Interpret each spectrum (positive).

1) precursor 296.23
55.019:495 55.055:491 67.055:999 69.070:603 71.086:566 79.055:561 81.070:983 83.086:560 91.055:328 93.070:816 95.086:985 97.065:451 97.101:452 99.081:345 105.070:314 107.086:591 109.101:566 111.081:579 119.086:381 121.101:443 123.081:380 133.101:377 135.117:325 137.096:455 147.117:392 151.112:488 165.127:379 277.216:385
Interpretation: Tentatively the lipid FA 18:3;O (C18H30O3, [M+H]+). What was isolated is the M+1 isotope of that ion. Retention time: 3.6 min.

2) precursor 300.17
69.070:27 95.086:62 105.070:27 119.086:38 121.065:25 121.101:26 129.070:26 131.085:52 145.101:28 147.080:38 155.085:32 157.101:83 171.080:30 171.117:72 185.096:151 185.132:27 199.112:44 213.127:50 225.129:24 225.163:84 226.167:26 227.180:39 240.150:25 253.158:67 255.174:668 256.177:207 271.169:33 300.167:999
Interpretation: Fragments with one fitting formula: 171.117 C13H15+, 157.101 C12H13+, 131.085 C10H11+, 119.086 C9H11+, 95.086 C7H11+. No formula scored well. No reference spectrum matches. Retention time: 3.6 min.

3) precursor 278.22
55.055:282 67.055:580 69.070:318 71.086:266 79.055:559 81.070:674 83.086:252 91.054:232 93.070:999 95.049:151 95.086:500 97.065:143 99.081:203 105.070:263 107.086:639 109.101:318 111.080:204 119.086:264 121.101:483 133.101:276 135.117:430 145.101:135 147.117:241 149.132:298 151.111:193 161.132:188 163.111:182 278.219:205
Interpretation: Fragments with one fitting formula: 111.080 C7H11O+, 109.101 C8H13+, 99.081 C6H11O+, 97.065 C6H9O+, 95.086 C7H11+, 83.086 C6H11+, 81.070 C6H9+, 71.086 C5H11+, 69.070 C5H9+, 67.055 C5H7+, 55.055 C4H7+. No formula scored well. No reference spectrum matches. Retention time: 3.6 min.

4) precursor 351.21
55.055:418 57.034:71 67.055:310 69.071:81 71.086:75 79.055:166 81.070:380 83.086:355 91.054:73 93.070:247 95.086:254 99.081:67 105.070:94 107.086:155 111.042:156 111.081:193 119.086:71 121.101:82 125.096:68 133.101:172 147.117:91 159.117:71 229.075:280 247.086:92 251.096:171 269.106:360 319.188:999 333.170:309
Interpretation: Fragments with one fitting formula: 125.096 C8H13O+, 119.086 C9H11+, 111.081 C7H11O+, 107.086 C8H11+, 105.070 C8H9+, 99.081 C6H11O+, 95.086 C7H11+, 93.070 C7H9+, 91.054 C7H7+, 83.086 C6H11+, 81.070 C6H9+, 79.055 C6H7+, 71.086 C5H11+, 69.071 C5H9+, 67.055 C5H7+, 57.034 C3H5O+, 55.055 C4H7+. No formula scored well. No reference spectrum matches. Retention time: 3.6 min.

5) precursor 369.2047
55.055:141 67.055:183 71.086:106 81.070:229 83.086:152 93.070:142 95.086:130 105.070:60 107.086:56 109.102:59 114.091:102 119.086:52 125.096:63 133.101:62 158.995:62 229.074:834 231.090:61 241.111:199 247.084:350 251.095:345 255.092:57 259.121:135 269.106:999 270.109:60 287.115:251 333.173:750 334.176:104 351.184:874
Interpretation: Fragments with one fitting formula: 125.096 C8H13O+, 119.086 C9H11+, 114.091 C6H12NO+, 109.102 C8H13+, 107.086 C8H11+, 105.070 C8H9+, 95.086 C7H11+, 93.070 C7H9+, 83.086 C6H11+, 81.070 C6H9+, 71.086 C5H11+, 67.055 C5H7+, 55.055 C4H7+. No formula scored well. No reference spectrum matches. Retention time: 3.6 min.

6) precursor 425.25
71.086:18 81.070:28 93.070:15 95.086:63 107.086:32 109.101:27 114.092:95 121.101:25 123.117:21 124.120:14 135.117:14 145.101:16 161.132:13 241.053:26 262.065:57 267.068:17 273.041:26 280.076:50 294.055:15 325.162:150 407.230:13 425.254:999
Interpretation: Fragments with one fitting formula: 161.132 C12H17+, 123.117 C9H15+, 114.092 C6H12NO+, 109.101 C8H13+, 107.086 C8H11+, 95.086 C7H11+, 93.070 C7H9+, 81.070 C6H9+, 71.086 C5H11+. No formula scored well. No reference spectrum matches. Retention time: 3.6 min.

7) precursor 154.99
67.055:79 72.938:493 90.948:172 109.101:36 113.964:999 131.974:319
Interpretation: Reads as inorganic or metal-containing ion. Retention time: 3.6 min.

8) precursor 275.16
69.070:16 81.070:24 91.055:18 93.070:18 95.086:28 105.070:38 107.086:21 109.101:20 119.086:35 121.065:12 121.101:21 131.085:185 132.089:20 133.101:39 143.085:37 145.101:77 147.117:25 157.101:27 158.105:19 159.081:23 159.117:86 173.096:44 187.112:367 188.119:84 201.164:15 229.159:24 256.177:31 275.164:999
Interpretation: Fragments with one fitting formula: 119.086 C9H11+, 109.101 C8H13+, 107.086 C8H11+, 105.070 C8H9+, 95.086 C7H11+, 81.070 C6H9+. No formula scored well. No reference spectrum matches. Retention time: 3.7 min.

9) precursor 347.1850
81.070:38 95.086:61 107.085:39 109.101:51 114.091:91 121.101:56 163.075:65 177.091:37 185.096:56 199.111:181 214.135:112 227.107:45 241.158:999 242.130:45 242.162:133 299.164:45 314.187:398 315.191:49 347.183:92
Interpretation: Fragments with one fitting formula: 109.101 C8H13+, 95.086 C7H11+. No formula scored well. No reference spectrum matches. Retention time: 3.7 min.

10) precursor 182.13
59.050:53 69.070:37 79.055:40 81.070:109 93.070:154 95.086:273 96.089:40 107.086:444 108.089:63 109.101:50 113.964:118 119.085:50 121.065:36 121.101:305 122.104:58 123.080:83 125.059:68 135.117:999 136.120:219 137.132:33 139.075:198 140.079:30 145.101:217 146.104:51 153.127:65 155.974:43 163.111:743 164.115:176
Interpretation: Fragments with one fitting formula: 123.080 C8H11O+, 107.086 C8H11+, 95.086 C7H11+, 93.070 C7H9+, 81.070 C6H9+, 59.050 C3H7O+. No formula scored well. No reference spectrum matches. Retention time: 3.7 min.

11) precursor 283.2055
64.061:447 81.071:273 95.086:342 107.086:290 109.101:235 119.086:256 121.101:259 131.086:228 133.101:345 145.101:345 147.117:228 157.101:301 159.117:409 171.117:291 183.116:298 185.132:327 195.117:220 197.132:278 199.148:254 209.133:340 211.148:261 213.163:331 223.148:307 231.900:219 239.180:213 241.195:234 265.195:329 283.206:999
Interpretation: Fragments with one fitting formula: 171.117 C13H15+, 157.101 C12H13+, 131.086 C10H11+, 119.086 C9H11+, 109.101 C8H13+, 107.086 C8H11+, 95.086 C7H11+, 81.071 C6H9+. No formula scored well. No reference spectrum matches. Retention time: 3.7 min.

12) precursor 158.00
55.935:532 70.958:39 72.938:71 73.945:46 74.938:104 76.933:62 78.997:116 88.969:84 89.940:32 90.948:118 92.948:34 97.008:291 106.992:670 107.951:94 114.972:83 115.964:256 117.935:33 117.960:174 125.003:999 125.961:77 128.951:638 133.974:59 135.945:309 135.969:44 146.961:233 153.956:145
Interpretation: Reads as inorganic or metal-containing ion. Retention time: 3.7 min.

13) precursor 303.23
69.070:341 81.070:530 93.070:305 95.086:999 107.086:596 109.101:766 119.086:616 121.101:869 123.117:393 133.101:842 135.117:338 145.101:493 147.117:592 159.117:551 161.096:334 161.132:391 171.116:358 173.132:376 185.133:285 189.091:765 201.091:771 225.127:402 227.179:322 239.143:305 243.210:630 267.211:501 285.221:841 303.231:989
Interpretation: Fragments with one fitting formula: 173.132 C13H17+, 171.116 C13H15+, 161.132 C12H17+, 123.117 C9H15+, 119.086 C9H11+, 109.101 C8H13+, 107.086 C8H11+, 95.086 C7H11+, 93.070 C7H9+, 81.070 C6H9+, 69.070 C5H9+. No formula scored well. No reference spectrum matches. Retention time: 3.8 min.

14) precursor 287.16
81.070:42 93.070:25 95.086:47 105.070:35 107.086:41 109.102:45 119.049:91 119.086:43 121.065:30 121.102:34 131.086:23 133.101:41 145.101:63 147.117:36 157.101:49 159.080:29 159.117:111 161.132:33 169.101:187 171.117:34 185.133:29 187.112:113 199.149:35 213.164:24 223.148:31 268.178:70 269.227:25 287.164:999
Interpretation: Fragments with one fitting formula: 161.132 C12H17+, 131.086 C10H11+, 121.065 C8H9O+, 119.086 C9H11+, 109.102 C8H13+, 107.086 C8H11+, 105.070 C8H9+, 95.086 C7H11+, 93.070 C7H9+, 81.070 C6H9+. No formula scored well. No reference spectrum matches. Retention time: 3.8 min.

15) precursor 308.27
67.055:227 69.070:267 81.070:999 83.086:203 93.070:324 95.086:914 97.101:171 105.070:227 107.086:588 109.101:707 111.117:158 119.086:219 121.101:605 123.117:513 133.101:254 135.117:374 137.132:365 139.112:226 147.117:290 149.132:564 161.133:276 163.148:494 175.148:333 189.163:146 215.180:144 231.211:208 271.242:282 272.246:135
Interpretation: Fragments with one fitting formula: 163.148 C12H19+, 161.133 C12H17+, 149.132 C11H17+, 139.112 C9H15O+, 137.132 C10H17+, 123.117 C9H15+, 119.086 C9H11+, 111.117 C8H15+, 109.101 C8H13+, 107.086 C8H11+, 105.070 C8H9+, 97.101 C7H13+, 95.086 C7H11+, 93.070 C7H9+, 83.086 C6H11+, 81.070 C6H9+, 69.070 C5H9+, 67.055 C5H7+. No formula scored well. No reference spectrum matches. Retention time: 3.8 min.

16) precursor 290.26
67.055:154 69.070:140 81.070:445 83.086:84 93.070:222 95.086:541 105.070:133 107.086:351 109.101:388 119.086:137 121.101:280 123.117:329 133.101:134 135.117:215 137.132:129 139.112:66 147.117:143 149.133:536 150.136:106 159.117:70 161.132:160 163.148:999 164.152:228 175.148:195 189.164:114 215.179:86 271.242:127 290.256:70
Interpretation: Fragments with one fitting formula: 163.148 C12H19+, 161.132 C12H17+, 149.133 C11H17+, 137.132 C10H17+, 123.117 C9H15+, 119.086 C9H11+, 109.101 C8H13+, 107.086 C8H11+, 105.070 C8H9+, 95.086 C7H11+, 93.070 C7H9+, 83.086 C6H11+, 81.070 C6H9+, 69.070 C5H9+, 67.055 C5H7+. No formula scored well. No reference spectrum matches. Retention time: 3.8 min.

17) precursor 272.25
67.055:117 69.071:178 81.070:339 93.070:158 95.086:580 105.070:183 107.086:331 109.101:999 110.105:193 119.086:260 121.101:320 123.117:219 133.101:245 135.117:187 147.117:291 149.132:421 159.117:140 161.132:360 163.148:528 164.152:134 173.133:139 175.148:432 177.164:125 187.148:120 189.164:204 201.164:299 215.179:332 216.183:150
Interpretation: Fragments with one fitting formula: 69.071 C5H9+, 67.055 C5H7+. No formula scored well. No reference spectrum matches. Retention time: 3.8 min.

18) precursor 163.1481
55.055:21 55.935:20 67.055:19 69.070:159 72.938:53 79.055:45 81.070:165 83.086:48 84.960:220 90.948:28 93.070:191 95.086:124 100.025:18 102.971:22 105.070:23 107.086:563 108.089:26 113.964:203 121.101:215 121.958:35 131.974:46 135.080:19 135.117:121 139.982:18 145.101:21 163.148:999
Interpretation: Fragments with one fitting formula: 107.086 C8H11+, 95.086 C7H11+, 93.070 C7H9+, 83.086 C6H11+, 81.070 C6H9+, 79.055 C6H7+, 69.070 C5H9+. No formula scored well. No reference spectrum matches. Retention time: 3.8 min.

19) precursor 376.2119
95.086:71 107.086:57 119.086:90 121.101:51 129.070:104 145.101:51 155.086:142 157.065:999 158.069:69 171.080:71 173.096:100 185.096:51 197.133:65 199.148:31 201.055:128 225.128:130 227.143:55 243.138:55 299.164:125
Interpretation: Fragments with one fitting formula: 155.086 C12H11+, 129.070 C10H9+, 119.086 C9H11+, 107.086 C8H11+, 95.086 C7H11+. No formula scored well. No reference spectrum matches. Retention time: 3.8 min.

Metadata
Species: Euphorbiaceae
Mass spectrometer: Q-Exactive Plus
Preparation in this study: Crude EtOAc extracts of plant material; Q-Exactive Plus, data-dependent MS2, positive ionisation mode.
This injection: method: Q-Exactive Plus, ddMS2, positive mode; extract: ethyl acetate; material: plant crude extract; setting: New Caledonia
Title: New Caledonian Euphorbiaceae part1
